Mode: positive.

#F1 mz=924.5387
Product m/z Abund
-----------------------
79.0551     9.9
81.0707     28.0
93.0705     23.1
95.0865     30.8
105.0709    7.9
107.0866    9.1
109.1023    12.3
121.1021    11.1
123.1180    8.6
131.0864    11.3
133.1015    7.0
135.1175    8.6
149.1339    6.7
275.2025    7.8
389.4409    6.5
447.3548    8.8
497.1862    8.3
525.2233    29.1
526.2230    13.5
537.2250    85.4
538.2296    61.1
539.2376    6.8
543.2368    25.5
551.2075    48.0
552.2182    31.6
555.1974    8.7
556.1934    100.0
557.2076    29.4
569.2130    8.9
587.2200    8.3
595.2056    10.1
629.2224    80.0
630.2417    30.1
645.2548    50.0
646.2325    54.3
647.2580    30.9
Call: Fragments with one fitting formula: 135.1175 C10H15+, 133.1015 C10H13+, 131.0864 C10H11+, 121.1021 C9H13+, 105.0709 C8H9+, 95.0865 C7H11+, 93.0705 C7H9+, 81.0707 C6H9+, 79.0551 C6H7+. Eluted at 362 s.

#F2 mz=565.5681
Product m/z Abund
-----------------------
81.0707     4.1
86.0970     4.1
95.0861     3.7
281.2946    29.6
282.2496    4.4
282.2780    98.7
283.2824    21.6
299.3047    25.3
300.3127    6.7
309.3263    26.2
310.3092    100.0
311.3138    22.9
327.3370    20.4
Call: Likely N-[2-(hexadecanoylamino)ethyl]octadecanamide, CCCCCCCCCCCCCCCCCC(=O)NCCNC(=O)CCCCCCCCCCCCCCC or a close isomer (C36H72N2O2, [M+H]+). Class: Fatty Acyls. Estimated probability 0.73. Eluted at 364 s.
Peaks:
- 327.3370: C20H43N2O+
- 310.3092: C20H40NO+
- 309.3263: C20H41N2+
- 299.3047: C18H39N2O+
- 282.2780: C18H36NO+
- 281.2946: C18H37N2+
- 86.0970: C5H12N+
- 81.0707: C6H9+
Chance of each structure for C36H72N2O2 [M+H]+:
- N-[2-(hexadecanoylamino)ethyl]octadecanamide, CCCCCCCCCCCCCCCCCC(=O)NCCNC(=O)CCCCCCCCCCCCCCC: 73%
- other: 27%

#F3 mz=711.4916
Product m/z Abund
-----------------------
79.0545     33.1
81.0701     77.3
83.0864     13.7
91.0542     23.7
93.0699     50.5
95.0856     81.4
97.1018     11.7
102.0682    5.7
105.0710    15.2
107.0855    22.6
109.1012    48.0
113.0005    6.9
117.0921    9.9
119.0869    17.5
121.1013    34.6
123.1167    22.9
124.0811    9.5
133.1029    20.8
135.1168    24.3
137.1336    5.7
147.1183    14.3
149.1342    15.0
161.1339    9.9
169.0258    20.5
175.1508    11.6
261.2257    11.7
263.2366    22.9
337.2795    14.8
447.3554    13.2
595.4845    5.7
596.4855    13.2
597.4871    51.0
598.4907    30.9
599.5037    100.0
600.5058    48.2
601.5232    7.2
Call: [M+H]+ of C40H71O8P; a weak lead is CCCCCC=CCC=CCCCCCCCC(=O)OCC(COP(=O)(O)OC)OC(=O)CCCCCCCC=CCC=CCCCCC or something close to it. Estimated probability 0.55. Eluted at 367 s.
Peaks:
- 599.5037: C39H67O4+ loss of CH5O4P
- 595.4845: C36H68O4P+ loss of C4H4O4
- 263.2366: C18H31O+
- 169.0258: C4H10O5P+
- 135.1168: C10H15+
- 123.1167: C9H15+
- 121.1013: C9H13+
- 113.0005: CH6O4P+
- 109.1012: C8H13+
- 107.0855: C8H11+
- 97.1018: C7H13+
- 95.0856: C7H11+
- 93.0699: C7H9+
- 91.0542: C7H7+
- 83.0864: C6H11+
- 81.0701: C6H9+
- 79.0545: C6H7+
Chance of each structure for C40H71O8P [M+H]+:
- CCCCCC=CCC=CCCCCCCCC(=O)OCC(COP(=O)(O)OC)OC(=O)CCCCCCCC=CCC=CCCCCC: 55%
- other: 45%

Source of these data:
Organism or sample type: Zea mays with Bacillus subtilis
MS platform: Q-Exactive
Preparation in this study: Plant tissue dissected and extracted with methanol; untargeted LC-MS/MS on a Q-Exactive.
Treatment: Bacillus subtilis inoculation
Extract: methanol
Material: corn plant tissue
Data set: Corn-Bacillus Interaction V
